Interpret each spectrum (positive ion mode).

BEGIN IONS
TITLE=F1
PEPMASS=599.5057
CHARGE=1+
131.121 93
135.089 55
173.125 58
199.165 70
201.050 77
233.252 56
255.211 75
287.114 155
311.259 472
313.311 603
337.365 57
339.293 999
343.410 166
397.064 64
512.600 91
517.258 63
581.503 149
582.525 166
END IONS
Tentative composition C39H67O4+. Retention time: 14.6 min.

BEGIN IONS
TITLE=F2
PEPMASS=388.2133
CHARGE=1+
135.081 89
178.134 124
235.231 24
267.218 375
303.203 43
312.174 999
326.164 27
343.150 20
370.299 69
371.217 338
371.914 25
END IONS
Tentative composition C22H30NO5+. (p = 0.61). Retention time: 4.0 min.
Peaks: 135.081 C9H11O+ | 312.174 C20H24O3+•

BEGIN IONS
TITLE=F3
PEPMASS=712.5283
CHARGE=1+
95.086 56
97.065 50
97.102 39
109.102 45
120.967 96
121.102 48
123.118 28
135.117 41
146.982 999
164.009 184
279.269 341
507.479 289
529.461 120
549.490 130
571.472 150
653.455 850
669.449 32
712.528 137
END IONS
Likely the lipid PC O-30:1 (C38H76NO7P, [M+Na]+). (p = 0.87). Retention time: 19.5 min.
Peaks: 95.086 C7H11+ | 97.065 C6H9O+ | 109.102 C8H13+ | 121.102 C9H13+ | 135.117 C10H15+ | 146.982 C2H5NaO4P+ | 164.009 C2H8NNaO4P+ | 279.269 C19H35O+ | 507.479 C33H63O3+ | 529.461 C33H62NaO3+ | 549.490 C35H65O4+ | 653.455 C35H67NaO7P+ (loss of C3H9N) | 712.528 precursor

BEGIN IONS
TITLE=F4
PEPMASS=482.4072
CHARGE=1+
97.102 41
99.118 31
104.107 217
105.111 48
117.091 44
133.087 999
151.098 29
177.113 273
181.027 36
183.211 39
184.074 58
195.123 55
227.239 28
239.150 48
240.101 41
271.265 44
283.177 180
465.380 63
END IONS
Tentative composition C25H56NO7+. This scan alone may not settle the call. (p = 0.90). Retention time: 8.2 min.
Peaks: 97.102 C7H13+ | 117.091 C6H13O2+ | 195.123 C8H19O5+ | 239.150 C10H23O6+ | 283.177 C12H27O7+ | 465.380 C25H53O7+ (loss of NH3)

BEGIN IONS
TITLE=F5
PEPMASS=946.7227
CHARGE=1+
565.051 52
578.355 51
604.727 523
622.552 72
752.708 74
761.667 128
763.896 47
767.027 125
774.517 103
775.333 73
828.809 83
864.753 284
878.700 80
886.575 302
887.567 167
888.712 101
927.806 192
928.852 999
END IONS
Tentative composition C52H100NO13+. This scan alone may not settle the call. Some main peaks are unassigned, so the spectrum may be mixed. Retention time: 23.2 min.

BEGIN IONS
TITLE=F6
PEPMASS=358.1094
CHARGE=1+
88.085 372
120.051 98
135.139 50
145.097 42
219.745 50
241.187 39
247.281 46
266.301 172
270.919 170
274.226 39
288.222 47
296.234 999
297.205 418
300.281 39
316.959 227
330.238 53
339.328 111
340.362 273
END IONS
Tentative composition C16H22Cl2N3O2+. Some main peaks are unassigned, so the spectrum may be mixed. Retention time: 2.9 min.

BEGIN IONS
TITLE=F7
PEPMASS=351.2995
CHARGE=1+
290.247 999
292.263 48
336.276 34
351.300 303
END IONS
Tentative composition C19H40N2NaO2+. Likely class: Fatty Acyls. (p = 0.68). Retention time: 6.7 min.
Possible structures for C19H40N2O2 [M+Na]+ (probability): N,N-dimethyl-3-(tetradecanoylamino)propan-1-amine oxide, CCCCCCCCCCCCCC(=O)NCCC[N+](C)(C)[O-] (30%) | something else (70%)
Peaks: 290.247 C17H33NNaO+ (loss of C2H7NO) | 292.263 C17H35NNaO+ (loss of C2H5NO) | 351.300 precursor

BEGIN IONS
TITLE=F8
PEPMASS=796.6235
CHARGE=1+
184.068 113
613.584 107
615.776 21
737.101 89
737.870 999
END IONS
Tentative composition C46H87NO7P+. Some main peaks are unassigned, so the spectrum may be mixed. Retention time: 21.5 min.

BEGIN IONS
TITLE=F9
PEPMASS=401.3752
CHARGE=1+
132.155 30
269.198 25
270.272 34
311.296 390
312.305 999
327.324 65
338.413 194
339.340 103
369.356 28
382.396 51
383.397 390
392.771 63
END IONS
Tentative composition C23H49N2O3+. Retention time: 10.9 min.

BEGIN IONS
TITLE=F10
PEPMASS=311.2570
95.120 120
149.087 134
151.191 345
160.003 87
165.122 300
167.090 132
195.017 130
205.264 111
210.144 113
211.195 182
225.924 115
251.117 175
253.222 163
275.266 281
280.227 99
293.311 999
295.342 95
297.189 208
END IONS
Tentative composition C17H36NaO3+. Another ion of the same compound would help confirm this. Some main peaks are unassigned, so the spectrum may be mixed. Retention time: 9.1 min.

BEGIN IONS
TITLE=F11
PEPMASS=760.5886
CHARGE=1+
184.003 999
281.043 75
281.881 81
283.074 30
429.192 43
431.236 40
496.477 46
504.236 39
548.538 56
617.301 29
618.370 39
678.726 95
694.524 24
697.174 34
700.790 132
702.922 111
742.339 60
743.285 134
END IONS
Tentative composition C42H83NO8P+. Retention time: 3.9 min.

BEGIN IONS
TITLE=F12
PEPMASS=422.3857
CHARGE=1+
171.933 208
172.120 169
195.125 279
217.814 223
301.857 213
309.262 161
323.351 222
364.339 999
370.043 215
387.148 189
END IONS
Tentative composition C23H52NO5+. This scan alone may not settle the call. Retention time: 10.5 min.

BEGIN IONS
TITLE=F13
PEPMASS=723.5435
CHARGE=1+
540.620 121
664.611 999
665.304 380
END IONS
Composition C39H77N2NaO6P+; not identified further. This scan alone may not settle the call. Some main peaks are unassigned, so the spectrum may be mixed. Retention time: 16.5 min.

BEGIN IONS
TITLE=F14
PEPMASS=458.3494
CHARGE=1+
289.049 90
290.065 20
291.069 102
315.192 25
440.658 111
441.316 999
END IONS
Composition C25H48NO6+; not identified further. This scan alone may not settle the call. Retention time: 7.5 min.

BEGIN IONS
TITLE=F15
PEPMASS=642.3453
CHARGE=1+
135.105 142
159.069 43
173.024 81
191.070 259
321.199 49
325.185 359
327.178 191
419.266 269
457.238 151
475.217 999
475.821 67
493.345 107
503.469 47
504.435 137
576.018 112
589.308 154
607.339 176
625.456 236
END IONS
Composition C39H48NO7+; not identified further. This scan alone may not settle the call. Some main peaks are unassigned, so the spectrum may be mixed. Retention time: 6.2 min.

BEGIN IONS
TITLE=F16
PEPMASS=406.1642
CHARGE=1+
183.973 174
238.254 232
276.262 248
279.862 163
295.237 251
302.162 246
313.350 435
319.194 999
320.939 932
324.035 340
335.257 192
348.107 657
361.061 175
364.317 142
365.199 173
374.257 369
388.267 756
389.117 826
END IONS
Tentative composition C22H25NNaO5+. Another ion of the same compound would help confirm this. Some main peaks are unassigned, so the spectrum may be mixed. Retention time: 3.3 min.

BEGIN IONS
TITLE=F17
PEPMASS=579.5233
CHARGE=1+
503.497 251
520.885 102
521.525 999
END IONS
Likely inorganic or metal-containing ion. (p = 0.65). Retention time: 14.5 min.

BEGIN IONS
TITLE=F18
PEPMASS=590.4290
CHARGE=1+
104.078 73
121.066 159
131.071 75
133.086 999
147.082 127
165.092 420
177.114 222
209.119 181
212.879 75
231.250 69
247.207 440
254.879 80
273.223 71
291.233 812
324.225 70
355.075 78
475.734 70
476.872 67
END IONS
[M+NH4]+ of C31H56O9; a weak lead is CCCCCCCCCc1ccc(OCCOCCOCCOCCOCCOCCOCCOCCO)cc1 or something close to it. (p = 0.52). Retention time: 5.2 min.
Possible structures for C31H56O9 [M+NH4]+ (probability): CCCCCCCCCc1ccc(OCCOCCOCCOCCOCCOCCOCCOCCO)cc1 (29%) | CCC(C)CCC(CC)c1ccc(OCCOCCOCCOCCOCCOCCOCCOCCO)cc1 (4%) | CCCCCCC(C)(C)c1ccc(OCCOCCOCCOCCOCCOCCOCCOCCO)cc1 (4%) | CCCCC(CCCC)c1ccc(OCCOCCOCCOCCOCCOCCOCCOCCO)cc1 (3%) | something else (60%)
Peaks: 121.066 C8H9O+ | 131.071 C6H11O3+ | 147.082 C10H11O+ | 165.092 C10H13O2+ | 247.207 C17H27O+ | 273.223 C19H29O+ | 291.233 C19H31O2+

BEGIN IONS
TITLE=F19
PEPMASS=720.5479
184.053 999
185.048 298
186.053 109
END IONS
Ranked ion formulas (unconfirmed): C39H80NO6P2+, score 0.35. Retention time: 17.6 min.

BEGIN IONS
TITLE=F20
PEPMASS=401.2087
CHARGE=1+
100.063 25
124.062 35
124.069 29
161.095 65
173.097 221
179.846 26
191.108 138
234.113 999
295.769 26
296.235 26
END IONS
Tentative composition C22H29N2O5+. (p = 0.70). Retention time: 3.3 min.
Peaks: 173.097 C12H13O+ | 191.108 C12H15O2+ | 234.113 C13H16NO3+

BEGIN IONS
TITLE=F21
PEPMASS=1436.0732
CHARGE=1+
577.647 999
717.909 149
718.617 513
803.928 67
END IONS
Tentative composition C78H153N2O16P2+. Another ion of the same compound would help confirm this. Some main peaks are unassigned, so the spectrum may be mixed. Retention time: 21.0 min.

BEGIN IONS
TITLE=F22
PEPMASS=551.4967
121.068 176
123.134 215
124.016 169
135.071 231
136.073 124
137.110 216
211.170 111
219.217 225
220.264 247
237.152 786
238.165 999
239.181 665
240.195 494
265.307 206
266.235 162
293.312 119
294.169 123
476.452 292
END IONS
Unassigned. Retention time: 14.8 min.

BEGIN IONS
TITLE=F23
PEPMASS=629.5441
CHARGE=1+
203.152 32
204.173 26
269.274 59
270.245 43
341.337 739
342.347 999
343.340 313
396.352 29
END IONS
Tentative composition C41H71O4+. The selected precursor is its M+2 isotope peak. Retention time: 17.2 min.

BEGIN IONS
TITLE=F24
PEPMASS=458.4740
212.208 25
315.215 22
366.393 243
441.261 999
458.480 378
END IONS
Tentative composition C32H60N+. This scan alone may not settle the call. Some main peaks are unassigned, so the spectrum may be mixed. Retention time: 12.8 min.

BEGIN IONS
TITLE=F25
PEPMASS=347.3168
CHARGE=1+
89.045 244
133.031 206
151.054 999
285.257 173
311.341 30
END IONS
Composition C20H43O4+; not identified further. This scan alone may not settle the call. Retention time: 6.8 min.

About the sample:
Sample origin: Homo sapiens
MS platform: LTQ Orbitrap Velos
Material: cells
Time: 48 h
Treatment: viral protein M plasmid
Strain: HEK293T
Dataset: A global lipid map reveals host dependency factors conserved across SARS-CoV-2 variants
